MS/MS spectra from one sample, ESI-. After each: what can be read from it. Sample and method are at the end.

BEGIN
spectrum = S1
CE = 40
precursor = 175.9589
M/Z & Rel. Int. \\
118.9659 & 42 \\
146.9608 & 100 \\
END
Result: Reads as inorganic or metal-containing ion. RT 6.6 min.

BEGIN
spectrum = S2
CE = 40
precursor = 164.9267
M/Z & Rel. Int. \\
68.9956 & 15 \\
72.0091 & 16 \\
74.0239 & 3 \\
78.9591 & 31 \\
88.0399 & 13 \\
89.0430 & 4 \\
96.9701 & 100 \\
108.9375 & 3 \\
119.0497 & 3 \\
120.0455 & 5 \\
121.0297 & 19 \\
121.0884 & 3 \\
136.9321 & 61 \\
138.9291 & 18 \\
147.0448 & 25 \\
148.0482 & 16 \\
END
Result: Precursor loses CO to 136.9321. No confident formula. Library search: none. The spectrum may be mixed. RT 6.6 min.

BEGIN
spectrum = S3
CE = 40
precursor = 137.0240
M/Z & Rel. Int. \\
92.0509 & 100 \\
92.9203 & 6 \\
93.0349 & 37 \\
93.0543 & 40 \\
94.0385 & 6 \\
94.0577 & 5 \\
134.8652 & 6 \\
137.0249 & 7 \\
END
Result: Ion C7H5O3-, likely [M-H]- of C7H6O3; structure open. Some main peaks are unassigned, so the spectrum may be mixed. The spectrum may be mixed. RT 6.6 min.

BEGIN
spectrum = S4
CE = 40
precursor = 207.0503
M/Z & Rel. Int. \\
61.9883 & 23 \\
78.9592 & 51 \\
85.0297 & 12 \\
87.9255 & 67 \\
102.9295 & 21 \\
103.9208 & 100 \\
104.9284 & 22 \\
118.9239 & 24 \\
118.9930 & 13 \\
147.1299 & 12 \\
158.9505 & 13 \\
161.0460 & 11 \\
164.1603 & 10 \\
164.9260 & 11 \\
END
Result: Precursor loses CH2O2 to 161.0460. No confident formula. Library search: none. RT 6.6 min.

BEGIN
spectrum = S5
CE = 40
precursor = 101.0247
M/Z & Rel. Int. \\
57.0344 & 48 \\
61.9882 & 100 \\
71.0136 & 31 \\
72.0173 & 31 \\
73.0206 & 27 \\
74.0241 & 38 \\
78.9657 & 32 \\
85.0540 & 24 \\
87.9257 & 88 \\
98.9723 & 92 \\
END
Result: Precursor loses CH2O to 71.0136, CO2 to 57.0344. No confident formula. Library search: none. RT 6.6 min.

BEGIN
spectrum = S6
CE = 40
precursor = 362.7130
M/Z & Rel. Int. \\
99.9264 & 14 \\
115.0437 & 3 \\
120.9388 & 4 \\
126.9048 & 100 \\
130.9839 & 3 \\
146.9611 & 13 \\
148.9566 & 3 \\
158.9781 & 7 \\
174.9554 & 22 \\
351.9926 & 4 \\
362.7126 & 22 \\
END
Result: Reads as inorganic or metal-containing ion. RT 6.6 min.

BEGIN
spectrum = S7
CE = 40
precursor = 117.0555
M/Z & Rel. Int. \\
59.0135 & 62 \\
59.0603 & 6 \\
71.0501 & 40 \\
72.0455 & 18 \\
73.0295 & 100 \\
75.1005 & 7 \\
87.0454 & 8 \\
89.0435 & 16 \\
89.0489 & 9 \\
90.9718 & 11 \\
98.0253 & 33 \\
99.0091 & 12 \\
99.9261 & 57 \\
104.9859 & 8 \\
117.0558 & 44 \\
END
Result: Ion formula C5H9O3-; adduct and structure open. This scan alone may not settle the call. The spectrum may be mixed. RT 6.6 min.
Peak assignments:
117.0558: C5H9O3- precursor
87.0454: C4H7O2-
73.0295: C3H5O2-
71.0501: C4H7O-
59.0135: C2H3O2-

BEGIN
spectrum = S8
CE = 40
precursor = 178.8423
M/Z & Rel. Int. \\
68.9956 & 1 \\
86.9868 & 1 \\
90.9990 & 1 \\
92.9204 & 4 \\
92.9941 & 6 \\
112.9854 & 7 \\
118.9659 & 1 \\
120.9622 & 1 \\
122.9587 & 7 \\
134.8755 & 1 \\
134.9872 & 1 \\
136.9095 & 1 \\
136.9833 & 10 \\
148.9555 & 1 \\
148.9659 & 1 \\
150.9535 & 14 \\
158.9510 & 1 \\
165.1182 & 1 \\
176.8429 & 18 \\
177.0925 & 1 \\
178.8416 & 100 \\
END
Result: Reads as inorganic or metal-containing ion. RT 6.6 min.

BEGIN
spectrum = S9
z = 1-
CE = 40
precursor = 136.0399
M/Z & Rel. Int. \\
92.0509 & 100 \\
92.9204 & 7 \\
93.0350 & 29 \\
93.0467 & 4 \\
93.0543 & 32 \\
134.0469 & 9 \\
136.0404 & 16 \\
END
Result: Precursor loses HNCO to 93.0350, CO2 to 92.0509. No confident formula. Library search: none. RT 6.6 min.

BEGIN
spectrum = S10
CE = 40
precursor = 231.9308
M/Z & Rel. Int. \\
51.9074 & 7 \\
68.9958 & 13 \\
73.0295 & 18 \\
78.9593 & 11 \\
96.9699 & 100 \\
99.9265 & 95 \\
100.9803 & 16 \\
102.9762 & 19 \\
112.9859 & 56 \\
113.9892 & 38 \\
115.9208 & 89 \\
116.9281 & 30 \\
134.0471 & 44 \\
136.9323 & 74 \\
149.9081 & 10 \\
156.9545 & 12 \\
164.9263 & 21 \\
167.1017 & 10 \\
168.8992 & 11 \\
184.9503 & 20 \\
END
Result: Reads as inorganic or metal-containing ion. RT 6.6 min.

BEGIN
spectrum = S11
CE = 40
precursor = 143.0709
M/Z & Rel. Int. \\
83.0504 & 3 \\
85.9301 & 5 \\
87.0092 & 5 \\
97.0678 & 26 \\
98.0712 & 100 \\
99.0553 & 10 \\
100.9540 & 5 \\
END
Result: Ion formula C7H11O3-; adduct and structure open. Some main peaks are unassigned, so the spectrum may be mixed. The spectrum may be mixed. RT 6.6 min.

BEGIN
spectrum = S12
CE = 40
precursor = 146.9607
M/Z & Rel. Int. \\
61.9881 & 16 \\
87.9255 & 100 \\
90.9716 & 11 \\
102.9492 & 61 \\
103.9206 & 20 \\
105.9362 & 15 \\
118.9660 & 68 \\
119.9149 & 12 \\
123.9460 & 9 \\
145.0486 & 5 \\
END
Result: Reads as inorganic or metal-containing ion. The spectrum may be mixed. RT 6.6 min.

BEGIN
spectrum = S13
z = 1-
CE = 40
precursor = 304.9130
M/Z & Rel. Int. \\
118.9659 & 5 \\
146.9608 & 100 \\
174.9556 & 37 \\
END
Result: Reads as inorganic or metal-containing ion. RT 6.6 min.

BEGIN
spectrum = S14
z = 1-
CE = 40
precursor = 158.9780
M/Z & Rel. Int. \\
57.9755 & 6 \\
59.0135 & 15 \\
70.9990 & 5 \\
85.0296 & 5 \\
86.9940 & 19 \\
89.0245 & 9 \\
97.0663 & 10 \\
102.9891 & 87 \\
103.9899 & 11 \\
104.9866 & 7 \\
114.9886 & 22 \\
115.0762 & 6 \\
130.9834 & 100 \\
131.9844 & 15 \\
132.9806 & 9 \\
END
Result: Precursor loses CO to 130.9834, CO2 to 114.9886. No confident formula. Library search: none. RT 6.6 min.

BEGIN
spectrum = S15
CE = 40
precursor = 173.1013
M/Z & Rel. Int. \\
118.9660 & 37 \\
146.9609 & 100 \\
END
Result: Reads as inorganic or metal-containing ion. The spectrum may be mixed. RT 6.6 min.

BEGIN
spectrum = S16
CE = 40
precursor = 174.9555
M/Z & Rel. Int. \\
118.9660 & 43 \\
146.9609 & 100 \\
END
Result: Likely calcium adduct ion: CaC3H3O6-. RT 6.7 min.

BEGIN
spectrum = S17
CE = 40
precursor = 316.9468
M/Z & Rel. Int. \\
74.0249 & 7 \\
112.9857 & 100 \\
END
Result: Reads as inorganic or metal-containing ion. RT 6.7 min.

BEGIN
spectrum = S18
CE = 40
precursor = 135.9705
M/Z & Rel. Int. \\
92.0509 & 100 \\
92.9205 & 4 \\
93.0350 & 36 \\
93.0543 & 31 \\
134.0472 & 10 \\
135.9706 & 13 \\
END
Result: Best ion formula, uncertain: C2H2NO4S-. This scan alone may not settle the call. Some main peaks are unassigned, so the spectrum may be mixed. The spectrum may be mixed. RT 6.7 min.

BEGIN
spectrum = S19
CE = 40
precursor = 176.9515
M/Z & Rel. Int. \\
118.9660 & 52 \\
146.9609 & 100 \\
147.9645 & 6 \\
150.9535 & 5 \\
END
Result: Reads as inorganic or metal-containing ion. The spectrum may be mixed. RT 6.7 min.

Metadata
Organism or sample type: Caenorhabditis elegans
Sample: fraction: 4.5-5 min; method: negative mode; treatment: heat shock; fractionation: fraction 4.5-5 min
Dataset: Heatshock response of C. elegans using IROA (II)
